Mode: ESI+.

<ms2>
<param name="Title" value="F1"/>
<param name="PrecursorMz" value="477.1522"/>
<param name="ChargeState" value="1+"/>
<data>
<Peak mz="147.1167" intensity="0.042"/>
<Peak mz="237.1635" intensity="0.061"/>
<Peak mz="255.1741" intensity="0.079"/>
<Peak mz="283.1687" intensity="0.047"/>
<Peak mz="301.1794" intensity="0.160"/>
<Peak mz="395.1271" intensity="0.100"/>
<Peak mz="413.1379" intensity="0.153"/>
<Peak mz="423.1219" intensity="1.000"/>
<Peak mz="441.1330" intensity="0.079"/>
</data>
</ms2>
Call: Mass differences fit 3 H2O to 423.1219, CH2O2 + H2O to 413.1379. Likely formula C27H24O8 ([M+H]+, ion C27H25O8+). tR 3.9 min.

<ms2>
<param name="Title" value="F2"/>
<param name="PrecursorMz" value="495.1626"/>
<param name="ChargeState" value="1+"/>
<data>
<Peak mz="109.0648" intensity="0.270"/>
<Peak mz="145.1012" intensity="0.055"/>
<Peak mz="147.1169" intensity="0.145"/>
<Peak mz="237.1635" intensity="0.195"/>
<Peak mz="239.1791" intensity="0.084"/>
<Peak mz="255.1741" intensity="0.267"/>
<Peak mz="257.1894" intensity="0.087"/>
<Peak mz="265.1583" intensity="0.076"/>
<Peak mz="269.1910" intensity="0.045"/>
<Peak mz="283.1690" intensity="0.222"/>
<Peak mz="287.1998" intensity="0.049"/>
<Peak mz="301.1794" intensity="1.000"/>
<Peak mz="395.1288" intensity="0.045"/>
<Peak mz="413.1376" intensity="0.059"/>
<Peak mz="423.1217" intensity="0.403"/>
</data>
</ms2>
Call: Best ion formula, uncertain: C27H27O9+. This ion alone may not settle the call. tR 3.9 min.

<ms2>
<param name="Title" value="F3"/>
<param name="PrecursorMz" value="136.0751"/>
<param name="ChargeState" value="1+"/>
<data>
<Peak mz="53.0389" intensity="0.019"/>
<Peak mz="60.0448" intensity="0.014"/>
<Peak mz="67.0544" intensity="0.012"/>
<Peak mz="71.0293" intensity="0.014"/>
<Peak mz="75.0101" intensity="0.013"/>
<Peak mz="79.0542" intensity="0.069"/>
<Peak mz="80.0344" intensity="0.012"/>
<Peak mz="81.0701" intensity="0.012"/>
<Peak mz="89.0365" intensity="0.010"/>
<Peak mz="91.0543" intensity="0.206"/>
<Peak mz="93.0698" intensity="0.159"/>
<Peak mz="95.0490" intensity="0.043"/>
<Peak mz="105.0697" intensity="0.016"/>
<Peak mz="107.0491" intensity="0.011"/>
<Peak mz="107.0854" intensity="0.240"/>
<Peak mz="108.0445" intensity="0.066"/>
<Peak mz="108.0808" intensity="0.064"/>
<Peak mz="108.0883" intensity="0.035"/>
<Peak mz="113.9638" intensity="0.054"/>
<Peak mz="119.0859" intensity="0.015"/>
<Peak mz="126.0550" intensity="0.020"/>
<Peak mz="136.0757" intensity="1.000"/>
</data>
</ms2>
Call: Mass differences fit CO to 108.0808, C2H4 to 108.0445, HNCO to 93.0698, CH3NO to 91.0543. Composition C8H10NO+; not identified further. tR 3.9 min.

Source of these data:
Species: Equus quagga boehmi
Acquired on: Q Exactive
Extract: 50% methanol
Method: LC-MS/MS, Q Exactive, DDA
Material: feces
Dataset: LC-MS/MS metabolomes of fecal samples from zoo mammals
Tags: Feces
